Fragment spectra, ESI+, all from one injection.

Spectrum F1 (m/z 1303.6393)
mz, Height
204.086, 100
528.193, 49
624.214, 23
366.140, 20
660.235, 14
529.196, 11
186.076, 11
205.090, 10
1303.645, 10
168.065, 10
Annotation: Tentatively Sarasinoside M, CC(=O)NC1C(OC2COC(OC3CCC4(C)C5=CCC6(C)C(=C(CCC4C3(C)C)O5)CCC6C(C)CC(=O)C=C(C)C)C(OC3OC(COC4OC(CO)C(O)C(O)C4OC4OC(CO)C(O)C(O)C4O)C(O)C(O)C3NC(C)=O)C2O)OC(CO)C(O)C1O or a related isomer (C62H98N2O27, [M+H]+). Confidence 0.52. It comes off at 7.6 min.
Ranked candidates: 0.07 Sarasinoside M, CC(=O)NC1C(OC2COC(OC3CCC4(C)C5=CCC6(C)C(=C(CCC4C3(C)C)O5)CCC6C(C)CC(=O)C=C(C)C)C(OC3OC(COC4OC(CO)C(O)C(O)C4OC4OC(CO)C(O)C(O)C4O)C(O)C(O)C3NC(C)=O)C2O)OC(CO)C(O)C1O as [M+H]+; 0.05 Sarasinoside H1/I1/O/P/Q/R, CC(=O)NC1C(OC2COC(OC3CCC4(C)C(CCC5=C6C(O)CC(C(C)CC(=O)C=C(C)C)C6(C)CCC54O)C3(C)C)C(OC3OC(COC4OC(CO)C(O)C(O)C4OC4OC(CO)C(O)C(O)C4O)C(O)C(O)C3NC(C)=O)C2O)OC(CO)C(O)C1O as [M+H-H2O]+; 0.88 none of these

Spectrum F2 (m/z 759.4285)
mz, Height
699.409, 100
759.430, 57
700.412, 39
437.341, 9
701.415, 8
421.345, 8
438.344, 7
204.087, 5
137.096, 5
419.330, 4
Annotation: C40H64NaO12+; most likely C40H64O12 as [M+Na]+. No structure assigned. Confidence 0.87. It comes off at 7.7 min.

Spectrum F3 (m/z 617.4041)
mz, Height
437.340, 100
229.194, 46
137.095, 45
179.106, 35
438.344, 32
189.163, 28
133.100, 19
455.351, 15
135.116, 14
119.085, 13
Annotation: Best ion formula, uncertain: C36H57O8+. Confidence 0.81. It comes off at 7.5 min.

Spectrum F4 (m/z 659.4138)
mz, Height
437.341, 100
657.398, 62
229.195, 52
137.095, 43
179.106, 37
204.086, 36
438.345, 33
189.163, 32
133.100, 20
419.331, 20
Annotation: C38H59O9+; most likely C38H58O9 as [M+H]+. No structure assigned. Confidence 0.84. It comes off at 7.7 min.

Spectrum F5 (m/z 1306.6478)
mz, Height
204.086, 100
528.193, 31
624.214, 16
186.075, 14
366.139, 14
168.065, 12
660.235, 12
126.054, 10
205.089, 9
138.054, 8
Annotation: C61H100N3O27+; most likely C61H96N2O27 as [M+NH4]+. No structure assigned. Confidence 0.74. It comes off at 7.6 min.

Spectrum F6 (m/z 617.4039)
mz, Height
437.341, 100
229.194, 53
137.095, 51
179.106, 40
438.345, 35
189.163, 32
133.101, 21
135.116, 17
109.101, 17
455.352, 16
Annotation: Best ion formula, uncertain: C36H57O8+. Confidence 0.81. It comes off at 7.6 min.

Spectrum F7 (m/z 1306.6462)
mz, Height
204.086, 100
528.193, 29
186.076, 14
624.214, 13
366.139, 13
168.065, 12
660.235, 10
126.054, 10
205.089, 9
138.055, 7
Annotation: C61H100N3O27+; most likely C61H96N2O27 as [M+NH4]+. No structure assigned. Confidence 0.74. It comes off at 7.6 min.

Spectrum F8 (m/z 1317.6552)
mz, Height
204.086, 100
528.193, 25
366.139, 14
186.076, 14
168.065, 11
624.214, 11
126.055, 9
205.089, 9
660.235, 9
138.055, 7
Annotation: Likely Sarasinoside H2/I2, COC1CC(C(C)CC(=O)C=C(C)C)C2(C)CCC3(O)C(=C12)CCC1C(C)(C)C(OC2OCC(OC4OC(CO)C(O)C(O)C4NC(C)=O)C(O)C2OC2OC(COC4OC(CO)C(O)C(O)C4OC4OC(CO)C(O)C(O)C4O)C(O)C(O)C2NC(C)=O)CCC13C or a close isomer (C63H102N2O28, [M+H-H2O]+). Confidence 0.78. It comes off at 7.6 min.
Ranked candidates for C63H102N2O28 [M+H-H2O]+: 0.11 Sarasinoside H2/I2, COC1CC(C(C)CC(=O)C=C(C)C)C2(C)CCC3(O)C(=C12)CCC1C(C)(C)C(OC2OCC(OC4OC(CO)C(O)C(O)C4NC(C)=O)C(O)C2OC2OC(COC4OC(CO)C(O)C(O)C4OC4OC(CO)C(O)C(O)C4O)C(O)C(O)C2NC(C)=O)CCC13C; 0.89 none of these

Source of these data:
Source: Melophlus (sponge)
Run details: extract: dichloromethane-methanol (1:1); method: C18 reversed phase, positive ESI, Bruker ImpactII Qq-TOF; material: frozen sponge tissue; setting: Guam
Dataset: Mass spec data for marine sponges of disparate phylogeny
Keywords: Marine sponge, Natural products
Accession: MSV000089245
